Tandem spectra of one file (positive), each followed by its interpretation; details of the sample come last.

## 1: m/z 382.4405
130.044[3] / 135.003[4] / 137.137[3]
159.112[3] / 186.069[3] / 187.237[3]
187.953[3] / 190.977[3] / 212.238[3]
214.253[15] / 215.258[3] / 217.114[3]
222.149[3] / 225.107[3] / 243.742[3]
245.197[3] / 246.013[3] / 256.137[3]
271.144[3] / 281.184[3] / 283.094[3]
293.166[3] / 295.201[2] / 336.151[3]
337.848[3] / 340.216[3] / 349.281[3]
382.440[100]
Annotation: Tentatively Didodecyl-dimethylammonium, CCCCCCCCCCCC[N+](C)(C)CCCCCCCCCCCC or a related isomer (C26H56N, [M]+). Eluted at 497 s.

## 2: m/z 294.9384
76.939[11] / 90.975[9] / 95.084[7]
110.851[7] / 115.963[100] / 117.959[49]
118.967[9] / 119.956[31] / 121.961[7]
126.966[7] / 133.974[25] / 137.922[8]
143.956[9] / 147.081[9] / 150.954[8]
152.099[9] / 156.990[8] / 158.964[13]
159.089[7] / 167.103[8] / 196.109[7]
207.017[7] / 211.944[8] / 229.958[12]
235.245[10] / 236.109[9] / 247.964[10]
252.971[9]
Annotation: Reads as inorganic or metal-containing ion. Eluted at 811 s.

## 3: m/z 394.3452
134.096[20] [C9H12N+] / 135.099[2] / 322.249[2]
323.258[4] / 324.262[1] / 394.345[100] [C28H44N+ precursor]
Annotation: Likely DODPA, CC(C)(C)CC(C)(C)c1ccc(Nc2ccc(C(C)(C)CC(C)(C)C)cc2)cc1 (C28H43N, [M+H]+). A better scan would help confirm this. Eluted at 592 s.
Chance of each structure for C28H43N [M+H]+: DODPA, CC(C)(C)CC(C)(C)c1ccc(Nc2ccc(C(C)(C)CC(C)(C)C)cc2)cc1: 0.70; something else: 0.30

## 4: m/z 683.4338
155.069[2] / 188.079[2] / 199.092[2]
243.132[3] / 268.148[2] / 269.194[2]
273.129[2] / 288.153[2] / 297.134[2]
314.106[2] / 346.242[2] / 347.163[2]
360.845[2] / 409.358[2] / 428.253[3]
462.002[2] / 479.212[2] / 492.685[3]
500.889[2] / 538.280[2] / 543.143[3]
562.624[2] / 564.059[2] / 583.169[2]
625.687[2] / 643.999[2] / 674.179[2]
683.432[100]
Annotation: Tentative composition C35H64NaO11+. Another ion of the same compound would help confirm this. Eluted at 428 s.

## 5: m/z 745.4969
97.101[8] [C7H13+] / 110.009[3] / 153.094[3]
176.992[5] [C3H7NaO5P+] / 195.004[100] [C3H9NaO6P+] / 196.008[5]
254.251[4] / 475.240[6] [C21H41NaO8P+] / 521.282[3]
551.497[19] / 552.504[4] / 573.487[6]
631.324[3] / 664.059[3] / 745.497[19] [C38H75NaO10P+ precursor]
Annotation: Ion C38H75NaO10P+, likely [M+Na]+ of C38H75O10P; structure open. Eluted at 524 s.

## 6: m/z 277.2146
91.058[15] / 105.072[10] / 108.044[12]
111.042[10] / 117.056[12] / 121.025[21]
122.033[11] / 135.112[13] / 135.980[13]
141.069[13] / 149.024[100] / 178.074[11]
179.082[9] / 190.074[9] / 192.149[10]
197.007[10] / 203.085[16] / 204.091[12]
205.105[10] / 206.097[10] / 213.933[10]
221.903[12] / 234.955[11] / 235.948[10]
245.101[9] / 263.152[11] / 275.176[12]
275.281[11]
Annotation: No confident match or formula. Eluted at 458 s.

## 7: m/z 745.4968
95.082[4] / 109.101[5] [C8H13+] / 111.126[4]
125.136[4] / 151.153[5] / 154.099[4]
176.992[9] [C3H7NaO5P+] / 195.004[100] [C3H9NaO6P+] / 195.053[6]
196.006[8] / 207.212[7] [C15H27+] / 253.251[4]
299.260[4] [C18H35O3+] / 343.226[4] / 429.266[4]
435.927[4] / 475.248[5] / 500.243[4]
521.304[4] / 529.163[4] / 551.499[24] [C33H68NaO4+]
552.508[6] / 553.518[4] / 563.346[4]
573.484[6] / 574.493[4] / 579.397[4]
745.497[14] [C38H75NaO10P+ precursor]
Annotation: Tentative composition C38H75NaO10P+. Eluted at 492 s.

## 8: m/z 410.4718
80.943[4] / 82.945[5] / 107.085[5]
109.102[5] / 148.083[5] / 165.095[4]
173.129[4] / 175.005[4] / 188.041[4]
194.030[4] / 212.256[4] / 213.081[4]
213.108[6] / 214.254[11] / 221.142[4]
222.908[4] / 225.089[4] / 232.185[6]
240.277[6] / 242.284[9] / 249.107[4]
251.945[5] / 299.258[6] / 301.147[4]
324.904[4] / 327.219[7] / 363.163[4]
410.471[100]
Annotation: Tentative composition C28H60N+. Eluted at 526 s.

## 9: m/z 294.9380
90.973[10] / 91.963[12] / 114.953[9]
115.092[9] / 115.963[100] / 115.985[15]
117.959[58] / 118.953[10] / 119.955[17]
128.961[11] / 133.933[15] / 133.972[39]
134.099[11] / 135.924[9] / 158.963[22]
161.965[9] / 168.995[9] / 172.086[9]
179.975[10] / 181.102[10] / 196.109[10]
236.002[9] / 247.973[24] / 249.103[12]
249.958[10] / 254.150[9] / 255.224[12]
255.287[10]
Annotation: Reads as inorganic or metal-containing ion. Eluted at 808 s.

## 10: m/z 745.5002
102.877[7] / 120.966[6] / 125.032[6]
129.056[11] / 133.065[6] [C9H9O+] / 137.002[7]
176.993[7] [C3H7NaO5P+] / 195.004[100] / 196.006[7]
292.863[6] / 311.255[6] [C17H36NaO3+] / 325.213[6]
325.281[7] / 342.133[7] / 359.211[6]
371.212[6] / 380.837[9] / 418.824[7]
473.187[7] / 475.226[6] / 484.891[7]
525.461[8] / 551.500[18] / 552.495[6]
573.482[10] / 635.692[7] / 653.701[7]
745.490[21] [C38H75NaO10P+ precursor]
Annotation: Tentative composition C38H75NaO10P+. Eluted at 456 s.

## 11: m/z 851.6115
97.102[15] [C7H13+] / 99.115[13] / 109.102[23]
130.105[12] / 139.148[12] [C10H19+] / 175.115[14]
203.131[11] / 233.076[13] [C8H13N2O6+] / 259.082[11] [C11H15O7+]
261.087[25] / 300.250[10] / 301.113[27]
327.292[24] / 372.872[11] / 373.221[12] [C19H33O7+]
548.208[11] / 551.145[12] / 551.502[100] [C35H67O4+]
552.512[60] / 553.502[13] / 563.223[11]
618.107[12] / 630.395[10] [C29H61NO11P+] / 641.428[11]
782.408[13] / 782.976[11] / 808.022[11]
851.605[32] [C44H88N2O11P+ precursor]
Annotation: Tentative composition C44H88N2O11P+. Eluted at 496 s.
Chance of each structure for C44H87N2O11P [M+H]+: CCCCCCCCCCCCCCCC(=O)OCC(COP(=O)(O)OCC(O)COC(=O)C(N)CCCCN)OC(=O)CCCCCCCCCCCCCCC: 0.29; CCC(C)CCCCCCCCCCCCC(=O)OCC(COP(=O)(O)OCC(O)COC(=O)C(N)CCCCN)OC(=O)CCCCCCCCCCC(C)CC: 0.19; CCCCCCCCCCCCCCCCC(=O)OCC(COP(=O)(O)OCC(O)COC(=O)C(N)CCCCN)OC(=O)CCCCCCCCCCCCCC: 0.05; something else: 0.47

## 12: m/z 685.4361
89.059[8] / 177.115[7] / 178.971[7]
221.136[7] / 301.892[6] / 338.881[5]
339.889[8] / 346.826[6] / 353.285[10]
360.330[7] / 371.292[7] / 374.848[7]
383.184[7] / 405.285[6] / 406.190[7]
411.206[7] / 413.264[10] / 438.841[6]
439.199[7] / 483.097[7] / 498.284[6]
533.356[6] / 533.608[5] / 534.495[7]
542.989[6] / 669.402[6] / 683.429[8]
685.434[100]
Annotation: Tentative composition C42H63NaO4P+. Another ion of the same compound would help confirm this. Eluted at 531 s.

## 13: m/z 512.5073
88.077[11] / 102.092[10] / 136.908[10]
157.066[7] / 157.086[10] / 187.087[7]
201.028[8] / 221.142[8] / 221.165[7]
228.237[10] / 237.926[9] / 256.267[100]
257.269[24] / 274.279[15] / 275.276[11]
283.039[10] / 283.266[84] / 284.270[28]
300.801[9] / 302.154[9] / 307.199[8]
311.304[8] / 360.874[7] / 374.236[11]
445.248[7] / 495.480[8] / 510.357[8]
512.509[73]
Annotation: Low-mass fragments fit 157.086 C8H13O3+, 102.092 C5H12NO+. Eluted at 548 s.

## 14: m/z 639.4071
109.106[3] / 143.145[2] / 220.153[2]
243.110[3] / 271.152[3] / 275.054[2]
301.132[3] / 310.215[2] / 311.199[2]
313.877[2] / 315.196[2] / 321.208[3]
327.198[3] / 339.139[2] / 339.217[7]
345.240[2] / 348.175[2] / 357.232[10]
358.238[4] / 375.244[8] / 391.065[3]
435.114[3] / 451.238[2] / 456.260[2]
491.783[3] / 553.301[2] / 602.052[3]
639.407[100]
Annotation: Tentative composition C33H60NaO10+. Another ion of the same compound would help confirm this. Eluted at 430 s.

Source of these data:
MS platform: maXis
Run type: blank
Method: C18 reversed phase, positive mode, maXis Impact
Title: Metabolome vs Metagenome Project
